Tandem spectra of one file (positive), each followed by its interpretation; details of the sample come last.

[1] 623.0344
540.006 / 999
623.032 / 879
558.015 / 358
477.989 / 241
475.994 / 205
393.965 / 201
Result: Formula candidates: C22H23O17S2+ (100% of fragment height). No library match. Retention 0.7 min.

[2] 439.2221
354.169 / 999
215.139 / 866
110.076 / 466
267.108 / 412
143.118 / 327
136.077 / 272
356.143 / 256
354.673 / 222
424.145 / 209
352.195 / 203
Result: No formula scored well. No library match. Retention 2.8 min.

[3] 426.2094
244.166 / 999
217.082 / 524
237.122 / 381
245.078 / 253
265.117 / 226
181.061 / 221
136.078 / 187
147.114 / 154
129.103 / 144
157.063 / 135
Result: Ion formula probably C22H28N5O4+. This scan alone may not settle the call. Confidence 0.62. Retention 2.8 min.
Assigned peaks: m/z 265.117 C13H17N2O4+ | m/z 245.078 C12H11N3O3+• | m/z 244.166 C11H22N3O3+ | m/z 237.122 C12H17N2O3+ | m/z 181.061 C8H9N2O3+ | m/z 157.063 C9H7N3+• | m/z 129.103 C6H13N2O+

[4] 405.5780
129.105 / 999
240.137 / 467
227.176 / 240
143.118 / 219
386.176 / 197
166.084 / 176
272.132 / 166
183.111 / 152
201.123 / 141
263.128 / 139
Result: Low-mass fragments fit 143.118 C7H15N2O+. No formula scored well. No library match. Retention 2.9 min.

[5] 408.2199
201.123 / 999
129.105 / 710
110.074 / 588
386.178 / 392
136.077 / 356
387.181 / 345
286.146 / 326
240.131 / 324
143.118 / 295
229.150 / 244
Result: No formula scored well. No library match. Retention 2.9 min.

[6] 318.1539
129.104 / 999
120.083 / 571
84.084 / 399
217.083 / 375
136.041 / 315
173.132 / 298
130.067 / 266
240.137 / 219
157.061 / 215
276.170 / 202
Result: Low-mass fragments fit 173.132 C13H17+. No formula scored well. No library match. Retention 2.9 min.

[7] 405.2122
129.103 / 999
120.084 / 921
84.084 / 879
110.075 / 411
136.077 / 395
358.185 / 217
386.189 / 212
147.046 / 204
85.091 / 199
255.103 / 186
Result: No formula scored well. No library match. Retention 3.0 min.

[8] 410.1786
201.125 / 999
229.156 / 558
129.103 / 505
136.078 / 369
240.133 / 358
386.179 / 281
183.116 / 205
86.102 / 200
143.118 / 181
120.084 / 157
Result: Low-mass fragments fit 129.103 C6H13N2O+. No formula scored well. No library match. Retention 3.0 min.

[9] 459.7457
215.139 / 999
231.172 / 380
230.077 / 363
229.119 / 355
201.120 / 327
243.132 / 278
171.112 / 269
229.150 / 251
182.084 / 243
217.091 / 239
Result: No formula scored well. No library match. Retention 3.0 min.

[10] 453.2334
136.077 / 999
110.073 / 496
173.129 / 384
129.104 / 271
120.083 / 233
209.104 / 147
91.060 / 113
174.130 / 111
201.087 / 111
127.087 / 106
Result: Composition C21H33N4O7+; not identified further. This scan alone may not settle the call. Some main peaks are unassigned, so the spectrum may be mixed. Retention 3.0 min.

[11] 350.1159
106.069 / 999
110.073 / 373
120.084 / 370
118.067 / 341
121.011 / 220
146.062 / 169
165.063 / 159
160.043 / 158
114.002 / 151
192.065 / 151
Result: Likely Ampicillin, CC1(C)SC2C(NC(=O)C(N)c3ccccc3)C(=O)N2C1C(=O)O or a close isomer (C16H19N3O4S, [M+H]+). Confidence 0.78. Retention 3.0 min.
Candidates for C16H19N3O4S [M+H]+, with the chance of each: Ampicillin, CC1(C)SC2C(NC(=O)C(N)c3ccccc3)C(=O)N2C1C(=O)O: 0.78 | CC1(C)SC(=O)C(NC(=O)C(N)c2ccccc2)=CNC1C(=O)O: 0.04 | CC1(C)SC(C2NC(=O)C(c3ccccc3)NC2=O)NC1C(=O)O: 0.03 | other: 0.15
Assigned peaks: m/z 192.065 C10H10NO3+ | m/z 160.043 C6H10NO2S+ | m/z 146.062 C6H12NOS+ | m/z 121.011 C7H5S+ | m/z 120.084 C5H14NS+ | m/z 118.067 C5H12NS+ | m/z 106.069 C4H12NS+

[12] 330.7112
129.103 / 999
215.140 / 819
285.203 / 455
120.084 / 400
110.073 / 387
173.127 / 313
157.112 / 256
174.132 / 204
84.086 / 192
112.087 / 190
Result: Low-mass fragments fit 129.103 C6H13N2O+. No formula scored well. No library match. Retention 3.0 min.

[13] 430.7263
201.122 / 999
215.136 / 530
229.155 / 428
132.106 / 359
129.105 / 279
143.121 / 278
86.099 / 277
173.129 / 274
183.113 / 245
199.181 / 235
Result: No formula scored well. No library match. Retention 3.0 min.

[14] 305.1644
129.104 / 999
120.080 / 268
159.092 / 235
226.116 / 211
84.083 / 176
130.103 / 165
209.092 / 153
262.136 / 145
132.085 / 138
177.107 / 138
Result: No formula scored well. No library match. Retention 3.1 min.

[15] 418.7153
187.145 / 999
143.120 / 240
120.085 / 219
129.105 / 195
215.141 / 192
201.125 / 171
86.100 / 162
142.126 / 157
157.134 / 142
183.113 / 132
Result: Low-mass fragments fit 157.134 C8H17N2O+. No formula scored well. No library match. Retention 3.1 min.

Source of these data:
Source: Homo sapiens
Mass spectrometer: maXis
Method: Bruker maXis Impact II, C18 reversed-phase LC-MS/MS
Material: sputum
Clinical group: cystic fibrosis
Extract: ethyl acetate and methanol
Data set: Longitudinal CF Sputum Samples
MassIVE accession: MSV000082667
